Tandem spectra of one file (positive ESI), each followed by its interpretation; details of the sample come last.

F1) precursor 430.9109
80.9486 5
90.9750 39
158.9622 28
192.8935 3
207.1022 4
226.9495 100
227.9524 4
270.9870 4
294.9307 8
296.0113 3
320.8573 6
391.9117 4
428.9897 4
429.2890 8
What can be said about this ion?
Likely inorganic or metal-containing ion. Observed at 14.5 min.

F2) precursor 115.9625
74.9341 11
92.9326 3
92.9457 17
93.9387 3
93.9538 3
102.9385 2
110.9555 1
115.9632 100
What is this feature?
Likely inorganic or metal-containing ion. Observed at 14.6 min.

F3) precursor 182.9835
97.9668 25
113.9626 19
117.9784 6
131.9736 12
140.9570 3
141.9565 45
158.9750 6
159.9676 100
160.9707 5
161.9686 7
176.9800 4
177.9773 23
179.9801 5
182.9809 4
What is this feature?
Likely inorganic or metal-containing ion. Observed at 14.7 min.

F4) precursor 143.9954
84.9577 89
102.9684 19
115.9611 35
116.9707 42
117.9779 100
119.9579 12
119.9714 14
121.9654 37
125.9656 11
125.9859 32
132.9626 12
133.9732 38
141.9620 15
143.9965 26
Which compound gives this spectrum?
Likely inorganic or metal-containing ion. Observed at 14.7 min.

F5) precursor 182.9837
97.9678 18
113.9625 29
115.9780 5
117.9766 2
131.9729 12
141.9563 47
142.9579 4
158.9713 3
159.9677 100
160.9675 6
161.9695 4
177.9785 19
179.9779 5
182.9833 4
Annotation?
Likely inorganic or metal-containing ion. Observed at 14.8 min.

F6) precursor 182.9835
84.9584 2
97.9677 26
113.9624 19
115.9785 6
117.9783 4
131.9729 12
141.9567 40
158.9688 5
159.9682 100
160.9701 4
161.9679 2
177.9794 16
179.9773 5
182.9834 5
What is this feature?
Likely inorganic or metal-containing ion. Observed at 14.7 min.

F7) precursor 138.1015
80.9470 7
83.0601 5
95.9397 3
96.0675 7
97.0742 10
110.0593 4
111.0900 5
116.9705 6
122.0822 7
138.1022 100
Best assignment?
The ion is C7H12N3+. A better scan would help confirm this. Observed at 14.5 min.

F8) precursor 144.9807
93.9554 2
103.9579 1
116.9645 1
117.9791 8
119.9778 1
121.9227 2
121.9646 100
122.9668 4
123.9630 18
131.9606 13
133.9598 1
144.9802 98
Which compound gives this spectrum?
Likely inorganic or metal-containing ion. Observed at 14.6 min.

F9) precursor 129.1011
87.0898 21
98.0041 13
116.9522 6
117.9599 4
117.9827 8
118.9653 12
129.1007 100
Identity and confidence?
Best ion formula, uncertain: C6H13N2O+. A better scan would help confirm this. Observed at 14.6 min.

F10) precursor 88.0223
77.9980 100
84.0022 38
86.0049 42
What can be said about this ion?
Best ion formula, uncertain: C3H6NS+. A better scan would help confirm this. Observed at 14.7 min.

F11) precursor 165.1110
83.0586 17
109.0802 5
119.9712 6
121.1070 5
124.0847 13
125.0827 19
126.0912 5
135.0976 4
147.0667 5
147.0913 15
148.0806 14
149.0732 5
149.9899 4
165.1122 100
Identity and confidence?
Best ion formula, uncertain: C6H14N4Na+. This spectrum alone may not be enough to confirm it. Observed at 14.6 min.

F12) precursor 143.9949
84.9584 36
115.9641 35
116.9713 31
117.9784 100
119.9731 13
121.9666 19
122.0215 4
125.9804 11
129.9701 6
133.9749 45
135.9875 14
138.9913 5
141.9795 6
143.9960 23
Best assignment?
Likely inorganic or metal-containing ion. Observed at 14.7 min.

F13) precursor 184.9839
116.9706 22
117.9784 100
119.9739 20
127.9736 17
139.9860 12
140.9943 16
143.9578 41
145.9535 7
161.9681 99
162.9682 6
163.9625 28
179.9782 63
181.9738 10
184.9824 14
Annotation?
Likely inorganic or metal-containing ion. Observed at 14.7 min.

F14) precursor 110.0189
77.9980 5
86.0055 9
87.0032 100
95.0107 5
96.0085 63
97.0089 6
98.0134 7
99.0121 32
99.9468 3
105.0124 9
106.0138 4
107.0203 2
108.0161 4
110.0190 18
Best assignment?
Probably not a sample metabolite as such: magnesium adduct ion, MgC2H7O2Na+. Observed at 14.7 min.

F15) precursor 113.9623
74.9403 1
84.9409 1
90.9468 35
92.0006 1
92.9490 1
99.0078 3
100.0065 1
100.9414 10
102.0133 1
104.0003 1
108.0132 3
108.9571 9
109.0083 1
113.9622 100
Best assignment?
Likely inorganic or metal-containing ion. A better scan would help confirm this. Observed at 14.8 min.

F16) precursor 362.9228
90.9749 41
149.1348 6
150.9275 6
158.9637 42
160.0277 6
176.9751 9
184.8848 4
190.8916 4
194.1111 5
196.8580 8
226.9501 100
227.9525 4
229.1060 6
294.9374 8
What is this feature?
Likely inorganic or metal-containing ion. Observed at 14.5 min.

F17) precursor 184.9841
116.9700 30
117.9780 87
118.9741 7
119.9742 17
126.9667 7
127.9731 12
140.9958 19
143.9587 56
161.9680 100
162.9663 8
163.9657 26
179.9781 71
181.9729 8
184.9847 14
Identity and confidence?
Likely inorganic or metal-containing ion. Observed at 14.7 min.

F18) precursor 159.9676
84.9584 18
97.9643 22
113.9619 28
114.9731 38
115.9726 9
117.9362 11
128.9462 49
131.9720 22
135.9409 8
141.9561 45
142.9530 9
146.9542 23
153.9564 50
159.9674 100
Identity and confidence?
Likely inorganic or metal-containing ion. Observed at 14.7 min.

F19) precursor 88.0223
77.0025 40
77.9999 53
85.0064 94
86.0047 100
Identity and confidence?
The ion is C3H6NS+. A better scan would help confirm this. Observed at 14.7 min.

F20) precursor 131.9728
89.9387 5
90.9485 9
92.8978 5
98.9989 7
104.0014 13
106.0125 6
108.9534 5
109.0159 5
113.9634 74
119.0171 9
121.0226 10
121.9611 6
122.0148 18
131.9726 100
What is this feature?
Likely inorganic or metal-containing ion. Observed at 14.7 min.

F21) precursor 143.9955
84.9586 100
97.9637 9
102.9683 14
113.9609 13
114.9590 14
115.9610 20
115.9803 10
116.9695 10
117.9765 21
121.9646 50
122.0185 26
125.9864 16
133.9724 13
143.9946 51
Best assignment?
Likely inorganic or metal-containing ion. Observed at 14.7 min.

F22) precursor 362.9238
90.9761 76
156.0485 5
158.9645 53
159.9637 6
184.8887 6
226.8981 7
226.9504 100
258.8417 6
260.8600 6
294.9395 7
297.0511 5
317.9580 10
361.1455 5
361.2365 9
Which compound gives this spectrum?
Likely inorganic or metal-containing ion. Observed at 14.5 min.

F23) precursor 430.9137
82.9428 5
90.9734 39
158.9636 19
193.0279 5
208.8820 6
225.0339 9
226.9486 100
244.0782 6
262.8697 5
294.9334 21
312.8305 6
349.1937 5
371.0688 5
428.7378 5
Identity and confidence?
Likely inorganic or metal-containing ion. Observed at 14.4 min.

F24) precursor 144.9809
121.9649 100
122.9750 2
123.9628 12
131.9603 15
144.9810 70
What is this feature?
Likely inorganic or metal-containing ion. Observed at 14.6 min.

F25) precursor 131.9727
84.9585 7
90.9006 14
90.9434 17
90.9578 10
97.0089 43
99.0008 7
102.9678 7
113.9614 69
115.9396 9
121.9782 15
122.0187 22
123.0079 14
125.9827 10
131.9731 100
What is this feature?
Probably not a sample metabolite as such: iron adduct ion, FeC2H6NO2+. A better scan would help confirm this. Observed at 14.7 min.

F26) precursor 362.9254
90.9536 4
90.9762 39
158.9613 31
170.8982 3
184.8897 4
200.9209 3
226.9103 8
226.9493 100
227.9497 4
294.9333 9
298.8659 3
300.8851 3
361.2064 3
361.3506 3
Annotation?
Likely inorganic or metal-containing ion. Observed at 14.6 min.

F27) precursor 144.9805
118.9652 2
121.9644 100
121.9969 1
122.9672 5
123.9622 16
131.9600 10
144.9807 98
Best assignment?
Likely inorganic or metal-containing ion. A better scan would help confirm this. Observed at 14.6 min.

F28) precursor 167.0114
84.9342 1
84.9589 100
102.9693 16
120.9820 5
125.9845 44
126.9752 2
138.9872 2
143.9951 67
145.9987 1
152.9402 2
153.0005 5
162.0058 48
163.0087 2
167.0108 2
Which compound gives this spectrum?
Likely inorganic or metal-containing ion. Observed at 14.7 min.

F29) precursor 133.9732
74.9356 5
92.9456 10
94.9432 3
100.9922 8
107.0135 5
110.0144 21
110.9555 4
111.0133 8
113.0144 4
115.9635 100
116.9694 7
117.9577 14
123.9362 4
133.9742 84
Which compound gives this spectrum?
Likely inorganic or metal-containing ion. Observed at 14.7 min.

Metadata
Organism: Citrus sinensis
MS platform: maXis 4G
Preparation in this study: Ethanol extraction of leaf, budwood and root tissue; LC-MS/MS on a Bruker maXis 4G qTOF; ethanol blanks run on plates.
This injection: extract: ethanol; setting: orchard grove; disease rating: 2; strain: Parson Brown scion; material: Budwood; genotype: rootstock Sour Orange
Title: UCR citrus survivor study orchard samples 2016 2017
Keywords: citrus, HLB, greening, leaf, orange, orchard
